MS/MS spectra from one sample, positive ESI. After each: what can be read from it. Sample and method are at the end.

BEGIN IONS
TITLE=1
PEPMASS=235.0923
123.0552 8 C6H7N2O+
114.0550 16 C5H8NO2+
101.1155 6
100.1121 75 C6H14N+
97.0284 4 C5H5O2+
96.0444 6 C5H6NO+
86.0237 29 C3H4NO2+
85.0285 9 C4H5O2+
84.0890 5
84.0444 20 C4H6NO+
83.0855 100 C6H11+
78.0174 3
76.0216 21
75.0554 41 C2H7N2O+
73.0285 7 C3H5O2+
72.0444 4
71.0128 5 C3H3O2+
70.0652 4
69.0336 9 C4H5O+
61.0287 4
60.0447 6 C2H6NO+
58.9953 14
58.0290 7 C2H4NO+
57.0702 5 C4H9+
57.0338 12 C3H5O+
56.9651 6
56.0498 5 C3H6N+
55.0546 29 C4H7+
55.0182 8 C3H3O+
53.0390 3
END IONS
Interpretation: Ion formula probably C8H15N2O6+. Eluted at 571 s.

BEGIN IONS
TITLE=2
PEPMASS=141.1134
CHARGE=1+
141.1134 33 C6H13N4+ precursor
125.1073 5
113.0903 4
112.0869 97 C5H10N3+
100.1120 32
98.0713 20 C4H8N3+
86.0793 4
85.0760 90 C4H9N2+
84.0889 8
83.0855 100
83.0604 5 C4H7N2+
81.0448 32 C4H5N2+
80.9479 3
72.0808 4 C4H10N+
71.0604 14 C3H7N2+
60.9579 6
58.9611 3
58.9536 10
58.0654 27 C3H8N+
56.9651 83
56.0579 4
55.0546 66 C4H7+
END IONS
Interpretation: C6H13N4+; most likely C6H12N4 as [M+H]+. No structure assigned. Eluted at 567 s.
Possible structures for C6H12N4 [M+H]+ (probability): Methenamine, C1N2CN3CN1CN(C2)C3 28%; 1,3,5,7-tetrazatricyclo[5.1.1.13,5]decane, C1N2CN1CN1CN(C1)C2 17%; 1,2,3,4,5,6,7,8-octahydropyrazino[2,3-b]pyrazine, C1CNC2=C(N1)NCCN2 9%; none of these 46%

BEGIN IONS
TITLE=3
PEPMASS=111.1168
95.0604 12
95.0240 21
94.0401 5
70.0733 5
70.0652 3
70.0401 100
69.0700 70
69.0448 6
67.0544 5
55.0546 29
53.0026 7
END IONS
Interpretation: Ion formula C8H15+; adduct and structure open. Some main peaks are unassigned, so the spectrum may be mixed. Eluted at 567 s.

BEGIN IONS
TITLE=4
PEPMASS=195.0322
135.0440 31
123.0110 9 C3H7O3S+
107.0491 19
106.0037 4
105.0005 100 C3H5O2S+
91.0542 3
86.9899 4
84.0808 5
77.0056 44 C2H5OS+
73.0284 58 C3H5O2+
72.0808 56
71.0730 25
70.0652 6
62.9901 13 CH3OS+
59.0494 13 C3H7O+
58.9953 27 C2H3S+
58.0654 7
56.0498 10
55.0182 74 C3H3O+
END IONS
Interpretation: C6H11O5S+; most likely C6H10O5S as [M+H]+. No structure assigned. Eluted at 559 s.
Possible structures for C6H10O5S [M+H]+ (probability): 3-(2-carboxyethylsulfinyl)propanoic acid, O=C(O)CCS(=O)CCC(=O)O 40%; none of these 60%

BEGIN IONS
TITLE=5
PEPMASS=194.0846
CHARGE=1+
147.0804 3
136.0474 7
135.0440 72
123.0111 16 C3H7O3S+
108.0526 3
107.0492 48 C7H7O+
105.0005 43 C3H5O2S+
91.0542 8 C7H7+
84.0808 8 C5H10N+
77.0056 18 C2H5OS+
73.0842 4
73.0284 25 C3H5O2+
72.0808 100 C4H10N+
71.0730 42
70.0652 12 C4H8N+
62.9901 6 CH3OS+
59.0494 32 C3H7O+
58.9953 11 C2H3S+
58.0654 16 C3H8N+
56.0498 16 C3H6N+
55.0182 31 C3H3O+
END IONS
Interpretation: Ion formula probably C7H16NO3S+. Eluted at 552 s.

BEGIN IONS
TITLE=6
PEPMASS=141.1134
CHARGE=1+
141.1135 34 C6H13N4+ precursor
125.1073 8
122.0711 4
113.0902 6
112.0869 100 C5H10N3+
100.1121 13
98.0713 22 C4H8N3+
97.0076 3
86.0794 4
85.0760 90 C4H9N2+
84.0888 4
84.0808 4 C5H10N+
83.0855 49
83.0604 5 C4H7N2+
81.0448 29 C4H5N2+
72.0808 8 C4H10N+
71.0604 15 C3H7N2+
60.9579 7
58.9611 5
58.0654 29 C3H8N+
56.9651 88
55.0546 34 C4H7+
END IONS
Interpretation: C6H13N4+; most likely C6H12N4 as [M+H]+. No structure assigned. Eluted at 556 s.
Possible structures for C6H12N4 [M+H]+ (probability): Methenamine, C1N2CN3CN1CN(C2)C3 28%; 1,3,5,7-tetrazatricyclo[5.1.1.13,5]decane, C1N2CN1CN1CN(C1)C2 17%; 1,2,3,4,5,6,7,8-octahydropyrazino[2,3-b]pyrazine, C1CNC2=C(N1)NCCN2 9%; none of these 46%

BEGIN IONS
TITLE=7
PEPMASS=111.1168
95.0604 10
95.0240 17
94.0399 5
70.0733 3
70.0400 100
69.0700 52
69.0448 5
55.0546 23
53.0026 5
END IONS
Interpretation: Ion formula C8H15+; adduct and structure open. Some main peaks are unassigned, so the spectrum may be mixed. Eluted at 553 s.

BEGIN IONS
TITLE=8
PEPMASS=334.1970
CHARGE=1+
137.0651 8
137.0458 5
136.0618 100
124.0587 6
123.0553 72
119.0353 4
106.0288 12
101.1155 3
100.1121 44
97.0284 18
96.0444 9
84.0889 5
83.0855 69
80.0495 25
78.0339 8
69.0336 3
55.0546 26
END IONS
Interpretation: Small ions: 136.0618 C5H6N5+, 123.0553 C6H7N2O+, 100.1121 C6H14N+, 97.0284 C5H5O2+, 96.0444 C5H6NO+, 83.0855 C6H11+, 80.0495 C5H6N+, 78.0339 C5H4N+, 55.0546 C4H7+. Commonly read as 136.0618 (protonated adenine), though other structures fit. No confident formula. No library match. Eluted at 565 s.

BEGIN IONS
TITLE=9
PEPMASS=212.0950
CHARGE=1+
212.0952 24 C7H18NO4S+ precursor
168.0689 22 C5H14NO3S+
166.0535 4
141.0215 3
124.0143 3
123.0110 98 C3H7O3S+
90.0914 47 C4H12NO+
88.0757 26 C4H10NO+
86.0964 5 C5H12N+
73.0841 5
72.0808 100 C4H10N+
70.0652 10 C4H8N+
59.0494 27 C3H7O+
58.0654 81 C3H8N+
53.0026 7 C3HO+
END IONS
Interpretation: Ion formula C7H18NO4S+; adduct and structure open. Likely class: Organic sulfonic acids and derivatives. Eluted at 555 s.
Possible structures for C7H17NO4S [M+H]+ (probability): C[N+](C)(CCO)CCCS(=O)(=O)[O-] 30%; none of these 70%

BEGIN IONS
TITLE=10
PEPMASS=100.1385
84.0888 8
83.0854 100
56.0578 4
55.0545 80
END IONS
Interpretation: No confident formula. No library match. Eluted at 569 s.

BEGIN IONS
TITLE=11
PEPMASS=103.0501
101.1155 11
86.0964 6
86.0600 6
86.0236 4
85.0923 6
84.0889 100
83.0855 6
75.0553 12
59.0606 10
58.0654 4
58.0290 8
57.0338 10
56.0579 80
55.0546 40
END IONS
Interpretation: C3H7N2O2+; most likely C3H6N2O2 as [M+H]+. No structure assigned. Some main peaks are unassigned, so the spectrum may be mixed. Eluted at 566 s.

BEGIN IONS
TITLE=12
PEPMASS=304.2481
154.0611 15
136.0506 26
126.0662 3
111.1169 6 C8H15+
110.0713 3
108.0556 43
91.0543 4
85.0397 9
84.0557 3
84.0444 7
83.0855 6 C6H11+
81.0448 3
74.0059 4
70.0733 6
69.0700 100 C5H9+
55.0546 15 C4H7+
55.0182 4
END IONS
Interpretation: Tentatively 2,2,4-Trimethyl-1,3-pentadienol diisobutyrate, CC(C)C(=O)OCC(C)(C)C(OC(=O)C(C)C)C(C)C (C16H30O4, [M+NH4]+). This scan alone may not settle the call. Eluted at 566 s.
Possible structures for C16H30O4 [M+NH4]+ (probability): 2,2,4-Trimethyl-1,3-pentadienol diisobutyrate, CC(C)C(=O)OCC(C)(C)C(OC(=O)C(C)C)C(C)C 52%; (3-butanoyloxy-2,2,4-trimethylpentyl) butanoate, CCCC(=O)OCC(C)(C)C(OC(=O)CCC)C(C)C 3%; none of these 45%

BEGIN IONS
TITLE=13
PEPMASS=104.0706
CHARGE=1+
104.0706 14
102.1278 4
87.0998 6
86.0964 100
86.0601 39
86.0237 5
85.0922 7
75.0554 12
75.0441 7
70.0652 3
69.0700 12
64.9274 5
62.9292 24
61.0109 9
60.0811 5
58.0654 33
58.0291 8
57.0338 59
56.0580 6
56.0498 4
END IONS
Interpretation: C4H10NO2+; most likely C4H9NO2 as [M+H]+. No structure assigned. Eluted at 553 s.

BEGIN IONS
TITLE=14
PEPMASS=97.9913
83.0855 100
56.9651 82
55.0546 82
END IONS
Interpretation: No confident formula. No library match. Eluted at 563 s.

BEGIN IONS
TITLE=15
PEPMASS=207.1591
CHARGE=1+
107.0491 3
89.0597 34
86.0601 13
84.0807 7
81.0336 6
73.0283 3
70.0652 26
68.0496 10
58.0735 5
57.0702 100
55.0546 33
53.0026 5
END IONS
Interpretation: Small ions: 89.0597 C4H9O2+, 84.0807 C5H10N+, 70.0652 C4H8N+, 68.0496 C4H6N+, 57.0702 C4H9+. Commonly read as 89.0597 (polyethylene glycol unit), 70.0652 (proline immonium), though other structures fit. No confident formula. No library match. Eluted at 563 s.

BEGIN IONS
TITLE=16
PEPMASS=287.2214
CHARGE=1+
176.9425 5
111.1169 3
100.1122 3
100.0757 8
86.0965 3
83.0856 10 C6H11+
72.0809 3
70.0733 6
70.0652 6
69.0700 100 C5H9+
55.0546 20 C4H7+
53.0026 4
END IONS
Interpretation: Tentatively 2,2,4-Trimethyl-1,3-pentadienol diisobutyrate, CC(C)C(=O)OCC(C)(C)C(OC(=O)C(C)C)C(C)C (C16H30O4, [M+H]+). Likely class: Carboxylic acids and derivatives. Eluted at 560 s.
Possible structures for C16H30O4 [M+H]+ (probability): 2,2,4-Trimethyl-1,3-pentadienol diisobutyrate, CC(C)C(=O)OCC(C)(C)C(OC(=O)C(C)C)C(C)C 63%; 2,4,4-trimethylpentane-1,3-diyl bis(2-methylpropanoate), CC(C)C(=O)OCC(C)C(OC(=O)C(C)C)C(C)(C)C 4%; none of these 33%

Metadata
Organism: Escherichia coli
Acquired on: Exactive (Thermo Scientific)
Project: MetaboLights MTBLS464 - GNPS Untargeted Metabolomics To Ascertain Antibiotic Modes of Action
Keywords: Escherichia coli
